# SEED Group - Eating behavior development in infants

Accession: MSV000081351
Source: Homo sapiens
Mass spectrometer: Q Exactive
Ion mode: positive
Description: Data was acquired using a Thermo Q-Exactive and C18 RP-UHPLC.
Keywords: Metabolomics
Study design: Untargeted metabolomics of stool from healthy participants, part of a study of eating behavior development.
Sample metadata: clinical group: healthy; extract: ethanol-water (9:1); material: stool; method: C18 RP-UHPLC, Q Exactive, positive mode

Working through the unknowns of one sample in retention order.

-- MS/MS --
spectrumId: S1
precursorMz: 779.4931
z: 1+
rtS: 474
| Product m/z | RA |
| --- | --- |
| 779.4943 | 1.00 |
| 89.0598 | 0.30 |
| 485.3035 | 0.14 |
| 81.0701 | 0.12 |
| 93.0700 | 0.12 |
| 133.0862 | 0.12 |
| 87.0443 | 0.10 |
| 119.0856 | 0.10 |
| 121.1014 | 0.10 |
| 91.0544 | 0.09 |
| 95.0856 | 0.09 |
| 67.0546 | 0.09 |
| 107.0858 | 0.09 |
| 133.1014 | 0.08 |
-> Small ions: 133.0862 C6H13O3+, 119.0856 C9H11+, 95.0856 C7H11+, 93.0700 C7H9+, 91.0544 C7H7+, 89.0598 C4H9O2+, 87.0443 C4H7O2+, 81.0701 C6H9+. No formula scored well. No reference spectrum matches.

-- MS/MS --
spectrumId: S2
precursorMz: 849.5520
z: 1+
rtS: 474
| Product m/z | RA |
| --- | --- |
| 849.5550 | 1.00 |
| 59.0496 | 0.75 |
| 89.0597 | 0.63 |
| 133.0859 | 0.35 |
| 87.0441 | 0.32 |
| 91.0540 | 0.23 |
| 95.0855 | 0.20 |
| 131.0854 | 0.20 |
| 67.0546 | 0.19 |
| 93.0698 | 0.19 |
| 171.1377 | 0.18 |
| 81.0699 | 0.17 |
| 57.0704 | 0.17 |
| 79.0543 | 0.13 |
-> Tentatively CCCCCCCCCC(=O)OCCOCCOCCOCCOCCOCCOCCOCCOCCOCCOCCOCCOC(=O)CCCCCCC or a related isomer (C42H82O15, [M+Na]+). Another ion of the same compound would help confirm this. (p = 0.52)

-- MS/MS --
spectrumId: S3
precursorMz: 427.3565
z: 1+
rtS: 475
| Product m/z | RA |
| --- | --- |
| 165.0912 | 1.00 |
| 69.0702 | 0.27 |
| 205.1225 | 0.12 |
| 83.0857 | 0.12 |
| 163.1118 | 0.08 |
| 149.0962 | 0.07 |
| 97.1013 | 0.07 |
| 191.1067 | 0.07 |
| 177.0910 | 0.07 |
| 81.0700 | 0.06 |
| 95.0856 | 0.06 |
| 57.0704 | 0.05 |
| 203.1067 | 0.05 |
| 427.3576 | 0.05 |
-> Fragments: 205.1225 C13H17O2+, 165.0912 C10H13O2+, 163.1118 C11H15O+, 149.0962 C10H13O+, 83.0857 C6H11+, 69.0702 C5H9+. Ion C29H47O2+, likely [M+H]+ of C29H46O2; structure open. Likely class: Prenol lipids. (p = 0.85).
Chance of each structure for C29H46O2 [M+H]+: CC(C)=CCCC(C)=CCCC(C)CCCC1(C)CCc2c(C)c(O)c(C)c(C)c2O1, p=49%; none of these, p=51%

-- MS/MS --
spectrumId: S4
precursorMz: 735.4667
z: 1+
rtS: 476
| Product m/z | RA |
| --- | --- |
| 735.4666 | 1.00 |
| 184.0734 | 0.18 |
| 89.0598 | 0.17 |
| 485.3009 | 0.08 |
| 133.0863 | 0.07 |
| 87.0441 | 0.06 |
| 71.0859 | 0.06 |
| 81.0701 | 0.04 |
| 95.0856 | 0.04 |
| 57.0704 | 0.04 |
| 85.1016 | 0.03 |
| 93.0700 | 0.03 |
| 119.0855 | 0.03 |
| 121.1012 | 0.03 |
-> Small ions: 133.0863 C6H13O3+, 95.0856 C7H11+, 89.0598 C4H9O2+, 87.0441 C4H7O2+, 85.1016 C6H13+, 81.0701 C6H9+, 71.0859 C5H11+, 57.0704 C4H9+. No formula scored well. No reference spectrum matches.

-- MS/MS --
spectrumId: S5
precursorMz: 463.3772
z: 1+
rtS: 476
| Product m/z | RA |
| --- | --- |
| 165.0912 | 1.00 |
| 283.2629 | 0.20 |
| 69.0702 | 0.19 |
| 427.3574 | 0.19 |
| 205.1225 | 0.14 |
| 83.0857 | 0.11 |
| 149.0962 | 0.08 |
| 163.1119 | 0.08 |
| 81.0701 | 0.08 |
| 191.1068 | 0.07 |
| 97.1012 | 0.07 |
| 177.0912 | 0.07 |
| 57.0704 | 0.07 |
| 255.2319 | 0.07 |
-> Neutral losses: 2 H2O to 427.3574. Tentatively Cc1c(C)c2c(c(C)c1O)CCC(C)(CCCC(C)CCCC(C)(O)CCCC(C)(C)O)O2 or a related isomer (C29H50O4, [M+H]+). Likely class: Prenol lipids. (p = 0.51).
Chance of each structure for C29H50O4 [M+H]+: Cc1c(C)c2c(c(C)c1O)CCC(C)(CCCC(C)CCCC(C)(O)CCCC(C)(C)O)O2, p=15%; Cc1c(C)c2c(c(C)c1O)CCC(C)(CCCC(C)CC(O)CC(C)CCCC(C)(C)O)O2, p=5%; none of these, p=80%

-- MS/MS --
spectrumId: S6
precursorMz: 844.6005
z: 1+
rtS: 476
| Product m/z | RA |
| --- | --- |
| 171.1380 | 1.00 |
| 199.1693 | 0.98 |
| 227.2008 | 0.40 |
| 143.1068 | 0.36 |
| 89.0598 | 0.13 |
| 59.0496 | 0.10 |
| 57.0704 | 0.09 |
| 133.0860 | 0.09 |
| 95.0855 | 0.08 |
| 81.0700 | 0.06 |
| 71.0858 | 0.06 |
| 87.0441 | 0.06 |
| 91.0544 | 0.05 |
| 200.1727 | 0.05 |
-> Tentatively CCCCCCCCCC(=O)OCCOCCOCCOCCOCCOCCOCCOCCOCCOCCOCCOCCOC(=O)CCCCCCC or a related isomer (C42H82O15, [M+NH4]+). (p = 0.52).
Chance of each structure for C42H82O15 [M+NH4]+: CCCCCCCCCC(=O)OCCOCCOCCOCCOCCOCCOCCOCCOCCOCCOCCOCCOC(=O)CCCCCCC, p=31%; CCCCCCCCCC(=O)OCCOCCOCCOCCOCCOCCOCCOCCOCCOCCOCCOCCOC(=O)C(CC)CCCC, p=15%; CCCCCCCCCCCC(=O)OCCOCCOCCOCCOCCOCCOCCOCCOCCOCCOCCOCCOC(=O)CCCCC, p=6%; none of these, p=48%

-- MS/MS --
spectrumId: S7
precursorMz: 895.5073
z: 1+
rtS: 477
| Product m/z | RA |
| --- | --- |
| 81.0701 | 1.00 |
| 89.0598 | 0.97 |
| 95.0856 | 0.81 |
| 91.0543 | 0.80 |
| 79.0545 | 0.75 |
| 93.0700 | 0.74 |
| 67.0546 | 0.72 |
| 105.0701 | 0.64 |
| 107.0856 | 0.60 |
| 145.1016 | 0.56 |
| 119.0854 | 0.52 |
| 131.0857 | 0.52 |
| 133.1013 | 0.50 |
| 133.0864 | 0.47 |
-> Small ions: 105.0701 C8H9+, 95.0856 C7H11+, 93.0700 C7H9+, 91.0543 C7H7+, 89.0598 C4H9O2+, 81.0701 C6H9+, 79.0545 C6H7+, 67.0546 C5H7+. No formula scored well. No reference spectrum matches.

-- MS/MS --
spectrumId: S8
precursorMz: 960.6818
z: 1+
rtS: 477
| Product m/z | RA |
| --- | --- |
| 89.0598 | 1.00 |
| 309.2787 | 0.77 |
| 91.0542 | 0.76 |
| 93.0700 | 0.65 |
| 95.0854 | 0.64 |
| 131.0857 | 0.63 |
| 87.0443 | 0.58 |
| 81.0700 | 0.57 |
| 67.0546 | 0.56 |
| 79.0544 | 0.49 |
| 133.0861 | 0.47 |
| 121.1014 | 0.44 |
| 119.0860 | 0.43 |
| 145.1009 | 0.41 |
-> Best ion formula, uncertain: C48H98NO17+. Another ion of the same compound would help confirm this. (p = 0.57)

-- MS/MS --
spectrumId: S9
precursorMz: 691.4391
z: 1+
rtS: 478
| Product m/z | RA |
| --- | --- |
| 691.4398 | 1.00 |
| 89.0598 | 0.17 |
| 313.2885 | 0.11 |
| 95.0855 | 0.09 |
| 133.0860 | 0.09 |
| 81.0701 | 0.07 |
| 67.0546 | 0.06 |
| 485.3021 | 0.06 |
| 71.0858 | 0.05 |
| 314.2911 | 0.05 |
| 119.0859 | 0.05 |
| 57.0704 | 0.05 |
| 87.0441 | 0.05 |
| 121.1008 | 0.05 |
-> Small ions: 133.0860 C6H13O3+, 119.0859 C9H11+, 95.0855 C7H11+, 89.0598 C4H9O2+, 81.0701 C6H9+, 71.0858 C5H11+, 67.0546 C5H7+, 57.0704 C4H9+. No formula scored well. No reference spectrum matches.

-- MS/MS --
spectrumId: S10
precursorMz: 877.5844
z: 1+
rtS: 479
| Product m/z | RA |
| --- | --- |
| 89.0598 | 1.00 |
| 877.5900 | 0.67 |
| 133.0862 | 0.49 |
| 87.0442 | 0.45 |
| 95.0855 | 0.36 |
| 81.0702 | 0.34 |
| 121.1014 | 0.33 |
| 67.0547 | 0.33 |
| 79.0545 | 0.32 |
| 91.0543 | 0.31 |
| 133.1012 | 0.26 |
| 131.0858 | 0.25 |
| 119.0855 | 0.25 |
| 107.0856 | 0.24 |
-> Best ion formula, uncertain: C44H86NaO15+. Another ion of the same compound would help confirm this. (p = 0.58)

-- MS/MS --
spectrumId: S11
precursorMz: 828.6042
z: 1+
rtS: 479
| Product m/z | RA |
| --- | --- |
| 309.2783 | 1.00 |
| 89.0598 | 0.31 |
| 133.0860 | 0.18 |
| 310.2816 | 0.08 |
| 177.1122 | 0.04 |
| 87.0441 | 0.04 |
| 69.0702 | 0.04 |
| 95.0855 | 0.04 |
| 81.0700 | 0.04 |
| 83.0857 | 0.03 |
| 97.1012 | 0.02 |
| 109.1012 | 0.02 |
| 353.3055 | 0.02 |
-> Tentatively CCCCCCCCC=CCCCCCCCC(=O)OCCOCCOCCOCCOCCOCCOCCOCCOCCOCCOCCOCCO or a related isomer (C42H82O14, [M+NH4]+). (p = 0.69).
Chance of each structure for C42H82O14 [M+NH4]+: CCCCCCCCC=CCCCCCCCC(=O)OCCOCCOCCOCCOCCOCCOCCOCCOCCOCCOCCOCCO, p=69%; none of these, p=31%

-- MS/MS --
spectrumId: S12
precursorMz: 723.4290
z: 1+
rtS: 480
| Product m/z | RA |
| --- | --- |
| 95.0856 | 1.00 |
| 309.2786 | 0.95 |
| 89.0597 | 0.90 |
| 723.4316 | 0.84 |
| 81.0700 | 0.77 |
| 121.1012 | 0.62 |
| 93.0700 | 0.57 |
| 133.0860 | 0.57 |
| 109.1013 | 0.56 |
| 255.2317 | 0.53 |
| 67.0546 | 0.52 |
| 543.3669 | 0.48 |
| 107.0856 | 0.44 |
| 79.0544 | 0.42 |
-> Neutral losses: C6H12O6 to 543.3669. Best ion formula, uncertain: C39H63O12+. A better scan would help confirm this. (p = 0.69)

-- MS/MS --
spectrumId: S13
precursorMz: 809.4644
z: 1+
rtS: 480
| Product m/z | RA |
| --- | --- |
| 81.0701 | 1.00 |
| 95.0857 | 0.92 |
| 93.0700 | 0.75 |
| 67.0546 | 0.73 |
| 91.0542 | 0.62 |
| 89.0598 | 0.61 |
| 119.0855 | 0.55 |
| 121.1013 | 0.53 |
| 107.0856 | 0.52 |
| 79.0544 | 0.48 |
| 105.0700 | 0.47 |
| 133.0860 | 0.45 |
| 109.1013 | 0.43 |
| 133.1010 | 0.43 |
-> Small ions: 119.0855 C9H11+, 107.0856 C8H11+, 95.0857 C7H11+, 93.0700 C7H9+, 91.0542 C7H7+, 89.0598 C4H9O2+, 81.0701 C6H9+, 67.0546 C5H7+. No formula scored well. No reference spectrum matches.

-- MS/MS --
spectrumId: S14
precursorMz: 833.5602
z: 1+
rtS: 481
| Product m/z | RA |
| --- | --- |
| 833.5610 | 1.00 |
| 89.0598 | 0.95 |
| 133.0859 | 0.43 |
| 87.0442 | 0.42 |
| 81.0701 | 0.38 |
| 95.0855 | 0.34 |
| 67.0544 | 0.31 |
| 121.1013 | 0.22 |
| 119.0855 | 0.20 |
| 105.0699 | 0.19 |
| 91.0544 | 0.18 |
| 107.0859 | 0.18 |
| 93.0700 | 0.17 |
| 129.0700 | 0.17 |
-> Best ion formula, uncertain: C42H82NaO14+. Another ion of the same compound would help confirm this. (p = 0.73)

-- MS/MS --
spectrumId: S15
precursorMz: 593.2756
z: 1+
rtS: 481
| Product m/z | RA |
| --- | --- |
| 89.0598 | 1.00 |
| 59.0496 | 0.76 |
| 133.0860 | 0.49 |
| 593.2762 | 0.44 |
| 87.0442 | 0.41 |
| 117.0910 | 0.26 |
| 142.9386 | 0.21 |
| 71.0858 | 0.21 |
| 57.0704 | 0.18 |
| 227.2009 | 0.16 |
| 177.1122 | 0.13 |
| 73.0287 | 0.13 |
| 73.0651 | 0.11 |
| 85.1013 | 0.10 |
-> Small ions: 133.0860 C6H13O3+, 89.0598 C4H9O2+, 87.0442 C4H7O2+, 73.0651 C4H9O+, 73.0287 C3H5O2+, 71.0858 C5H11+, 59.0496 C3H7O+, 57.0704 C4H9+. Candidate ion formulas, none certain: C34H41O9+, score 0.29. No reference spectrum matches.

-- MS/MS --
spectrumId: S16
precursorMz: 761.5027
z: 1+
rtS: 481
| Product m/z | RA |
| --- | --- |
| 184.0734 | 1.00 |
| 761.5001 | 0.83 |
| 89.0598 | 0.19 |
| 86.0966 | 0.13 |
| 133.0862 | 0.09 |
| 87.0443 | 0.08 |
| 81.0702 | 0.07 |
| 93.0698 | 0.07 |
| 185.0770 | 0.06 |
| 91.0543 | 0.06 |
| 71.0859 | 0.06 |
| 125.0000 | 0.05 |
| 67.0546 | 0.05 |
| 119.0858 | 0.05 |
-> Small ions: 133.0862 C6H13O3+, 93.0698 C7H9+, 91.0543 C7H7+, 89.0598 C4H9O2+, 87.0443 C4H7O2+, 86.0966 C5H12N+, 81.0702 C6H9+, 71.0859 C5H11+. No formula scored well. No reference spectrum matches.

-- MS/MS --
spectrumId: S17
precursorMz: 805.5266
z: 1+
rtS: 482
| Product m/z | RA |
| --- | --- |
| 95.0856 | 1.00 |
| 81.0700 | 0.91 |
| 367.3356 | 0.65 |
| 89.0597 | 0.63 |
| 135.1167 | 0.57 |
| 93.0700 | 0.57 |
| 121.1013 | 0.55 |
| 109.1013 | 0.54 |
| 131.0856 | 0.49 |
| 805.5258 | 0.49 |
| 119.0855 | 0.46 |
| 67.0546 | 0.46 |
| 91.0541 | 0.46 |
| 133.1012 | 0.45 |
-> Tentatively CCCCCCCCCCCC(=O)OCCOCCOCCOCCOCCOCCOCCOCCOCCOCCOCCOC(=O)CCCCC or a related isomer (C40H78O14, [M+Na]+). Another ion of the same compound would help confirm this. (p = 0.51)

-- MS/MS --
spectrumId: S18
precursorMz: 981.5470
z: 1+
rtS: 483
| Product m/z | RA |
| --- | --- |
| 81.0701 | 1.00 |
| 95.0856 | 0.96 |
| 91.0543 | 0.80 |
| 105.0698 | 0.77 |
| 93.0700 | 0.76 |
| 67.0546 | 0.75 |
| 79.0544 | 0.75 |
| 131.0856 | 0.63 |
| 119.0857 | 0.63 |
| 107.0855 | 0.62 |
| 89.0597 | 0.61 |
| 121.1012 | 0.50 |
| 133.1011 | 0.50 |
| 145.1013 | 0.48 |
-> Small ions: 131.0856 C10H11+, 105.0698 C8H9+, 95.0856 C7H11+, 93.0700 C7H9+, 91.0543 C7H7+, 81.0701 C6H9+, 79.0544 C6H7+, 67.0546 C5H7+. No formula scored well. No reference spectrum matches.

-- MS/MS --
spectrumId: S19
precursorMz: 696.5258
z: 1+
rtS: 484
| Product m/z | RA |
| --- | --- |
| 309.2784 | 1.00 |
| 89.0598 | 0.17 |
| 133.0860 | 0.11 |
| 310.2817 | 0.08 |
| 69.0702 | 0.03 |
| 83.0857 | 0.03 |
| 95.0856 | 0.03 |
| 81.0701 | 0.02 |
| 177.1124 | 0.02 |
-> Tentatively CCCCCCCCC=CCCCCCCCC(=O)OCCOCCOCCOCCOCCOCCOCCOCCOCCO or a related isomer (C36H70O11, [M+NH4]+). (p = 0.65).
Chance of each structure for C36H70O11 [M+NH4]+: CCCCCCCCC=CCCCCCCCC(=O)OCCOCCOCCOCCOCCOCCOCCOCCOCCO, p=65%; none of these, p=35%

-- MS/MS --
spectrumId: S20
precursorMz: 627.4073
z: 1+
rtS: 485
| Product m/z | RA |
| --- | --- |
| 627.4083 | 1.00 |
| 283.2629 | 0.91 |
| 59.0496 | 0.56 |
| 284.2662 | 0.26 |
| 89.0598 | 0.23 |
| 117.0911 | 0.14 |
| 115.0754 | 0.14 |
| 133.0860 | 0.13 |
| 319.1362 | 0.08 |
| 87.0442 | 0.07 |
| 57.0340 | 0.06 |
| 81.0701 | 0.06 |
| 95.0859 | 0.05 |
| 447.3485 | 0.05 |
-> Fragments: 283.2629 C18H35O2+, 133.0860 C6H13O3+, 117.0911 C6H13O2+, 115.0754 C6H11O2+, 89.0598 C4H9O2+, 59.0496 C3H7O+. Best ion formula, uncertain: C32H60NaO10+. (p = 0.59).
Chance of each structure for C32H60O10 [M+Na]+: Tween 80, CCCCCCCCC=CCCCCCCCC(=O)OCCOCC(OCCO)C1OCC(OCCO)C1OCCO, p=14%; CCCCCCCCC=CCCCCCCCC(=O)OCCOCCOCCOCCOCCOCCOCC(=O)O (in silico), p=3%; none of these, p=83%

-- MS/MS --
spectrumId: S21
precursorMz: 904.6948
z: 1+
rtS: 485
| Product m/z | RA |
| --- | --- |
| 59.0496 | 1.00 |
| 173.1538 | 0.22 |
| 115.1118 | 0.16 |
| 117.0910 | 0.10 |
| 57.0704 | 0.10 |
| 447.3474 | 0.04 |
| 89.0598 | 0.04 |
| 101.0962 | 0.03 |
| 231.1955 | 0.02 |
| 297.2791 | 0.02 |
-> Best ion formula, uncertain: C46H98NO15+. (p = 0.59).
Chance of each structure for C46H94O15 [M+NH4]+: CCCCOCC(C)OCC(C)OCC(C)OCC(C)OCC(C)OCC(C)OCC(C)OCC(C)OCC(C)OCC(C)OCC(C)OCC(C)OCC(C)OCC(C)O, p=30%; CCCCOC(C)COC(C)COC(C)COC(C)COC(C)COC(C)COC(C)COC(C)COC(C)COC(C)COC(C)COC(C)COC(C)COC(C)CO, p=16%; none of these, p=54%

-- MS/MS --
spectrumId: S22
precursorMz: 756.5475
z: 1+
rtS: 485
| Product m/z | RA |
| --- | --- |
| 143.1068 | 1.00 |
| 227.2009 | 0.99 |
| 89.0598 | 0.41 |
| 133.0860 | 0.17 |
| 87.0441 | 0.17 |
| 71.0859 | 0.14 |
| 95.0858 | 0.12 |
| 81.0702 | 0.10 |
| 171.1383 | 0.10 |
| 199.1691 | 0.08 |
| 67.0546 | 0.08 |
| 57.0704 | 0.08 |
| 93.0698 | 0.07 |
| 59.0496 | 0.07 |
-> Likely CCCCCCCCCCCC(=O)OCCOCCOCCOCCOCCOCCOCCOCCOCCOCCOC(=O)CCCCC or a close isomer (C38H74O13, [M+NH4]+). (p = 0.73).
Chance of each structure for C38H74O13 [M+NH4]+: CCCCCCCCCCCC(=O)OCCOCCOCCOCCOCCOCCOCCOCCOCCOCCOC(=O)CCCCC, p=73%; none of these, p=27%

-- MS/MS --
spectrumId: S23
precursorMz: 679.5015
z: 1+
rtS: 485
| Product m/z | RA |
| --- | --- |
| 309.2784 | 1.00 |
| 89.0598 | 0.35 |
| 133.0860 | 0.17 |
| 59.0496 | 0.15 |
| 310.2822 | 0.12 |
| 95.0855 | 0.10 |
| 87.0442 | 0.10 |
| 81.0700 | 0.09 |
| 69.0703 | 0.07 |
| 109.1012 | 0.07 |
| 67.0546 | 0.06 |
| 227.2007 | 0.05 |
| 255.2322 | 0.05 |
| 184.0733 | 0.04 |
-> Tentatively CCCCCCCCC=CCCCCCCCC(=O)OCCOCCOCCOCCOCCOCCOCCOCCOCCO or a related isomer (C36H70O11, [M+H]+). (p = 0.62).
Chance of each structure for C36H70O11 [M+H]+: CCCCCCCCC=CCCCCCCCC(=O)OCCOCCOCCOCCOCCOCCOCCOCCOCCO, p=62%; none of these, p=38%

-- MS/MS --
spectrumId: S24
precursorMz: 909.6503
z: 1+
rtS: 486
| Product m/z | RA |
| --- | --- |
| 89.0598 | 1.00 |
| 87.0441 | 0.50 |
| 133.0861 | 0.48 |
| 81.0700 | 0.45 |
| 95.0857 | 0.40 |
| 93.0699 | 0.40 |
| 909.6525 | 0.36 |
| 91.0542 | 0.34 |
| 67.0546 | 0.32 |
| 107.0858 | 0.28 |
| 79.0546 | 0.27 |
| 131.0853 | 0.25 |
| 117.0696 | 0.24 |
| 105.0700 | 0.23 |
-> Small ions: 133.0861 C6H13O3+, 95.0857 C7H11+, 93.0699 C7H9+, 91.0542 C7H7+, 89.0598 C4H9O2+, 87.0441 C4H7O2+, 81.0700 C6H9+, 67.0546 C5H7+. No formula scored well. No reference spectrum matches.

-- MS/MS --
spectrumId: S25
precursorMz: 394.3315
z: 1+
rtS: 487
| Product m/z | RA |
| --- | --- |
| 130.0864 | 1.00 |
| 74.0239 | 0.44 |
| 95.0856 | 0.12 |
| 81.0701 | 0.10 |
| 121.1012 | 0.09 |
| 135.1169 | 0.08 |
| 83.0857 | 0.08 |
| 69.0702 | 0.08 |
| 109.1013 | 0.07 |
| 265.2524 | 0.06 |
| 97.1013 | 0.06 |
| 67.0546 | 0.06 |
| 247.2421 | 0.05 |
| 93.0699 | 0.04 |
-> Ion C24H44NO3+, likely [M+H]+ of C24H43NO3; structure open. (p = 0.84).
Chance of each structure for C24H43NO3 [M+H]+: CCCCCCCCC=CCCCCCCCC(=O)NC1C(=O)OC(C)C1C (in silico), p=9%; CCCCCCCCC=CCCCCCCCC(=O)NC1CC(C)(C)OC1=O (in silico), p=3%; none of these, p=88%

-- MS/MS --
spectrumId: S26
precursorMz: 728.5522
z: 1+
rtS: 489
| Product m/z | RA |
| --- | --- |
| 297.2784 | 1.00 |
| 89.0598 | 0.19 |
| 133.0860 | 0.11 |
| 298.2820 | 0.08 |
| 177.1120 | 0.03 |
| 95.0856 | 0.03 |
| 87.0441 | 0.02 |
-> Ion C37H78NO12+, likely [M+NH4]+ of C37H74O12; structure open. (p = 0.87).
Chance of each structure for C37H74O12 [M+NH4]+: CCCCCCCCCCCCCCCCC(=O)OCCOCCOCCOCCOCCOCCOCCOCCOCCOCCO (in silico), p=19%; none of these, p=81%

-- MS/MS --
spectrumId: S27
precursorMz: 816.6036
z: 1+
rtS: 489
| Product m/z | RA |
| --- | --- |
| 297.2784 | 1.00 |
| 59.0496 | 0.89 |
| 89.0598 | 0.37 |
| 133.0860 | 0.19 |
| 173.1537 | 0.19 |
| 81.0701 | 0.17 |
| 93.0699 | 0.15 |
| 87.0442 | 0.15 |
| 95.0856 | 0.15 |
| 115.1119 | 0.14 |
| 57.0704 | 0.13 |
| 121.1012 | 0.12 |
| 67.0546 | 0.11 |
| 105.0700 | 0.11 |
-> Ion C41H86NO14+, likely [M+NH4]+ of C41H82O14; structure open. (p = 0.81).
Chance of each structure for C41H82O14 [M+NH4]+: CCCCCCCCCCCCCCCCC(=O)OCCOCCOCCOCCOCCOCCOCCOCCOCCOCCOCCOCCO (in silico), p=13%; none of these, p=87%

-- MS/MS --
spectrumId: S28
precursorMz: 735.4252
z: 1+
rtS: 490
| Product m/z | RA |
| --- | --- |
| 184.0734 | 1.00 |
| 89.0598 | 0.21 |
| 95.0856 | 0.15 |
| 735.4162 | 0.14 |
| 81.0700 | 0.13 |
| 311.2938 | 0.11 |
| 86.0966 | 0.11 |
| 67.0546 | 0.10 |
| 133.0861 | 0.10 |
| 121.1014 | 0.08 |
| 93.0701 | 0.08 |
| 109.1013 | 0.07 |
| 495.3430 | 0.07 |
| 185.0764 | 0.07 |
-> Small ions: 133.0861 C6H13O3+, 109.1013 C8H13+, 95.0856 C7H11+, 93.0701 C7H9+, 89.0598 C4H9O2+, 86.0966 C5H12N+, 81.0700 C6H9+, 67.0546 C5H7+. No formula scored well. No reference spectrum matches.

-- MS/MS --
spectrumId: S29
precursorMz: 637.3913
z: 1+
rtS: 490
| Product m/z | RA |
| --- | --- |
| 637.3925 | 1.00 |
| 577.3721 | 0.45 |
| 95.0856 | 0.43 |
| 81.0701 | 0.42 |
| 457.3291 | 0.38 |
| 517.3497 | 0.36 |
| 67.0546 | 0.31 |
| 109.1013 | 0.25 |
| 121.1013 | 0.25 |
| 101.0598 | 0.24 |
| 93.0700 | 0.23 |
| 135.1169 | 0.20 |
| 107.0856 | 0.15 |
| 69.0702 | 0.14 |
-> Neutral losses: C2H4O2 to 577.3721, C6H12O6 to 457.3291. Best ion formula, uncertain: C33H58NaO10+. (p = 0.52)
